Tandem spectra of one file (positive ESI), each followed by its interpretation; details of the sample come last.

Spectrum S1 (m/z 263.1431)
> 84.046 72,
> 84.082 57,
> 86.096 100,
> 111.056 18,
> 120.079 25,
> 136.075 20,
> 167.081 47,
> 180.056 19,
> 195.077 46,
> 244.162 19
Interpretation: Tentatively H-Ile-Met-OH, CCC(C)C(N)C(=O)NC(CCSC)C(=O)O or a related isomer (C11H22N2O3S, [M+H]+). A better scan would help confirm this. Elutes at 125 s.
Assigned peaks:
  84.082 C5H10N+
  86.096 C5H12N+
  111.056 C5H7N2O+
  136.075 C8H10NO+
  167.081 C8H11N2O2+
Ranked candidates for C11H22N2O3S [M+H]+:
  H-Ile-Met-OH, CCC(C)C(N)C(=O)NC(CCSC)C(=O)O 0.12
  Leu-met, CSCCC(NC(=O)C(N)CC(C)C)C(=O)O 0.04
  not listed 0.84

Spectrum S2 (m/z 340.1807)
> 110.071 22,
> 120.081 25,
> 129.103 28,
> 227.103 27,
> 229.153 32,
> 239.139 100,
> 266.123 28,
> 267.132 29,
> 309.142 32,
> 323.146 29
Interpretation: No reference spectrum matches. Formula: undetermined. Fragments with one fitting formula: 120.081 C8H10N+, 110.071 C5H8N3+. Often a marker: 120.081 (phenylalanine immonium), 110.071 (histidine immonium); isomers are possible. Elutes at 128 s.

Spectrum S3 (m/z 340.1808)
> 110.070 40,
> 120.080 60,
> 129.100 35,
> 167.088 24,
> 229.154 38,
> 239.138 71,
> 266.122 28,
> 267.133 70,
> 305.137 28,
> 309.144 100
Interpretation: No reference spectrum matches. Formula: undetermined. Fragments with one fitting formula: 120.080 C8H10N+, 110.070 C5H8N3+. Often a marker: 120.080 (phenylalanine immonium), 110.070 (histidine immonium); isomers are possible. Elutes at 129 s.

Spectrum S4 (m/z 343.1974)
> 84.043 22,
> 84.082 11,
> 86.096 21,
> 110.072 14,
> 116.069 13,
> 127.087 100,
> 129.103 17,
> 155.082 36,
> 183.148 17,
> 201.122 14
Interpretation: Tentative composition C15H27N4O5+. A better scan would help confirm this. Elutes at 116 s.
Assigned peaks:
  86.096 C5H12N+
  127.087 C6H11N2O+
  155.082 C7H11N2O2+
  183.148 C10H19N2O+
  201.122 C9H17N2O3+

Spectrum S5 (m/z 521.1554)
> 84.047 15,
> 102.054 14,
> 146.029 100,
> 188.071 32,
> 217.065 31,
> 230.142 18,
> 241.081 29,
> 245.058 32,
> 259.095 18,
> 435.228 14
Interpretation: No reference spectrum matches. Formula: undetermined. Elutes at 119 s.

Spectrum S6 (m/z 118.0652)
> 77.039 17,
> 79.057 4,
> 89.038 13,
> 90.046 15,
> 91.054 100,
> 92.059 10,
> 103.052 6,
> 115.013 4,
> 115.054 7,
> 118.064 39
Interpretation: The ion is C8H8N+. A better scan would help confirm this. Elutes at 116 s.
Assigned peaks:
  77.039 C6H5+
  89.038 C7H5+
  90.046 C7H6+•
  91.054 C7H7+
  118.064 C8H8N+ (precursor)

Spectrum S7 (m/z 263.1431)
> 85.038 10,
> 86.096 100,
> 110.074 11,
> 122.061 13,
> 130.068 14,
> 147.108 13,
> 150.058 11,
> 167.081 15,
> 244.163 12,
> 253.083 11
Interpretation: Tentatively H-Ile-Met-OH, CCC(C)C(N)C(=O)NC(CCSC)C(=O)O or a related isomer (C11H22N2O3S, [M+H]+). Elutes at 126 s.
Assigned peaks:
  86.096 C5H12N+
  130.068 C6H12NS+
  150.058 C5H12NO2S+
  167.081 C8H11N2O2+
Ranked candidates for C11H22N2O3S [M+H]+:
  H-Ile-Met-OH, CCC(C)C(N)C(=O)NC(CCSC)C(=O)O 0.23
  Leu-met, CSCCC(NC(=O)C(N)CC(C)C)C(=O)O 0.05
  not listed 0.72

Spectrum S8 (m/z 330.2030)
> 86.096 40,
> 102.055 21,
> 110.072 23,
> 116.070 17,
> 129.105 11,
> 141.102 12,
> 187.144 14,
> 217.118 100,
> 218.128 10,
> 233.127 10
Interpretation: Tentative composition C15H28N3O5+. Elutes at 131 s.
Assigned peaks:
  86.096 C5H12N+
  102.055 C4H8NO2+
  110.072 C5H8N3+
  116.070 C5H10NO2+
  141.102 C7H13N2O+
  187.144 C9H19N2O2+
  217.118 C9H17N2O4+
  218.128 C12H16N3O+
  233.127 C13H17N2O2+
Ranked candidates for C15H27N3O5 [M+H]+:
  Ile-Thr-Pro, CCC(C)C(N)C(=O)NC(C(=O)N1CCCC1C(=O)O)C(C)O 0.14
  Ile-Pro-Thr, CCC(C)C(N)C(=O)N1CCCC1C(=O)NC(C(=O)O)C(C)O 0.10
  Leu-Pro-Thr, CC(C)CC(N)C(=O)N1CCCC1C(=O)NC(C(=O)O)C(C)O 0.09
  Leu-Thr-Pro, CC(C)CC(N)C(=O)NC(C(=O)N1CCCC1C(=O)O)C(C)O 0.05
  not listed 0.62

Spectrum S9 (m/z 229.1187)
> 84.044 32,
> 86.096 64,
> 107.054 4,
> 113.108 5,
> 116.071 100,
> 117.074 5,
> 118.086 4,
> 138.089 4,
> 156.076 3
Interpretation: C10H17N2O4+; most likely C10H16N2O4 as [M+H]+. No structure assigned. Likely class: Carboxylic acids and derivatives. Elutes at 124 s.
Assigned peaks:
  84.044 C4H6NO+
  86.096 C5H12N+
  113.108 C6H13N2+
  116.071 C5H10NO2+
  118.086 C5H12NO2+

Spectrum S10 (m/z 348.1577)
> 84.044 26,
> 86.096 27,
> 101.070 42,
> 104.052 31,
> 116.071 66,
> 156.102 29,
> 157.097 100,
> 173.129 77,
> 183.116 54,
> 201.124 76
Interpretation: Tentative composition C14H26N3O5S+. Elutes at 119 s.
Assigned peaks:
  84.044 C4H6NO+
  86.096 C5H12N+
  101.070 C4H9N2O+
  104.052 C4H10NS+
  116.071 C5H10NO2+
  156.102 C8H14NO2+
  157.097 C7H13N2O2+
  173.129 C8H17N2O2+
  201.124 C9H17N2O3+
Ranked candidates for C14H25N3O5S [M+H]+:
  Thr-Met-Pro, CSCCC(NC(=O)C(N)C(C)O)C(=O)N1CCCC1C(=O)O 0.14
  not listed 0.86

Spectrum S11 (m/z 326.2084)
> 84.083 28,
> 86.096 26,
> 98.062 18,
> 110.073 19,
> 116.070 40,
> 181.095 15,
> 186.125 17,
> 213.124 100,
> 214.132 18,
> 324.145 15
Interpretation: C16H28N3O4+; most likely C16H27N3O4 as [M+H]+. No structure assigned. Elutes at 124 s.
Assigned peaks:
  86.096 C5H12N+
  116.070 C5H10NO2+
  186.125 C8H16N3O2+
  213.124 C10H17N2O3+
Ranked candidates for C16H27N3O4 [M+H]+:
  Ile-Pro-Pro, CCC(C)C(N)C(=O)N1CCCC1C(=O)N1CCCC1C(=O)O 0.39
  Leu-Pro-Pro, CC(C)CC(N)C(=O)N1CCCC1C(=O)N1CCCC1C(=O)O 0.29
  not listed 0.32

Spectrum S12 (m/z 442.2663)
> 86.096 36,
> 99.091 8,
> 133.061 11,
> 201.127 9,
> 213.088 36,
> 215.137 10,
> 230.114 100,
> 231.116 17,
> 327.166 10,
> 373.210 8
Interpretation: Tentative composition C20H36N5O6+. Elutes at 117 s.
Assigned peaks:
  86.096 C5H12N+
  99.091 C5H11N2+
  133.061 C4H9N2O3+
  201.127 C14H17O+
  213.088 C9H13N2O4+
  230.114 C9H16N3O4+
  327.166 C14H23N4O5+

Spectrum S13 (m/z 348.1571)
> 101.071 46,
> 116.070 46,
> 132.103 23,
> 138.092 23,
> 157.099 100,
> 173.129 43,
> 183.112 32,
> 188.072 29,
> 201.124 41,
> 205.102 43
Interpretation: Tentative composition C17H22N3O5+. A better scan would help confirm this. Elutes at 122 s.
Assigned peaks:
  101.071 C4H9N2O+
  116.070 C5H10NO2+
  132.103 C6H14NO2+
  138.092 C8H12NO+
  173.129 C8H17N2O2+
  201.124 C9H17N2O3+
  205.102 C16H13+

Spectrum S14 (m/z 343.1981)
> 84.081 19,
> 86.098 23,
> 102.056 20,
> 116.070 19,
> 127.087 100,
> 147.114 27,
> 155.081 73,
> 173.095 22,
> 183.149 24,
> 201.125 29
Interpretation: Tentative composition C15H27N4O5+. A better scan would help confirm this. Elutes at 115 s.
Assigned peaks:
  84.081 C5H10N+
  102.056 C4H8NO2+
  127.087 C6H11N2O+
  147.114 C6H15N2O2+
  155.081 C7H11N2O2+
  173.095 C12H13O+
  183.149 C10H19N2O+

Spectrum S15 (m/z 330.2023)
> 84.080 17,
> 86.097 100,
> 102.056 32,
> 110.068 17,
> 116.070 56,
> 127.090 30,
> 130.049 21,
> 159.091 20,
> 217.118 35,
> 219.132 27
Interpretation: Tentative composition C15H28N3O5+. Elutes at 126 s.

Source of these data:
Species: Prevotella nigrescens
Mass spectrometer: maXis
Preparation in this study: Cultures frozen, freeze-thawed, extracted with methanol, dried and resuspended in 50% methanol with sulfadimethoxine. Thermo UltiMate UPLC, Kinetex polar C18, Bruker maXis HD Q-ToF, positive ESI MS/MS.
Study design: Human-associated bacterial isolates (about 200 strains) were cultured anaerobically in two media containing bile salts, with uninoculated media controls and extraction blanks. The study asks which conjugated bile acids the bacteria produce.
Run details: medium: reinforced clostridial medium with bile salts; strain: Prevotella nigrescens F0103; extract: methanol; time: 72 h anaerobic incubation; method: polar C18 reverse phase, positive ESI, maXis Q-ToF; material: bacterial culture
Title: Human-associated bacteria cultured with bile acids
